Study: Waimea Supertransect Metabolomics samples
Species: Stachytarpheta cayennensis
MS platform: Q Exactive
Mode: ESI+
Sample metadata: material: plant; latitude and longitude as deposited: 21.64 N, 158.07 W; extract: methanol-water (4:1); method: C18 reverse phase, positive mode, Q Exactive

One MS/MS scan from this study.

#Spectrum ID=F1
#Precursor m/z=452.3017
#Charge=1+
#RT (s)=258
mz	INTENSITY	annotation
116.071	1000	C5H10NO2+
294.206	191
95.086	160	C7H11+
123.081	111	C8H11O+
81.071	89	C6H9+
161.133	86	C12H17+
93.071	74	C7H9+
256.156	74	C13H22NO4+ (loss of C12H20O2)
111.081	64	C7H11O+
121.102	57	C9H13+
107.086	57	C8H11+
105.071	56	C8H9+
109.102	50	C8H13+
434.293	50	C25H40NO5+ (loss of H2O)
133.102	48	C10H13+
119.086	47	C9H11+
147.118	47	C11H15+
131.086	41	C10H11+
149.096	40	C10H13O+
Result: Ion formula probably C25H42NO6+. Confidence 0.80.
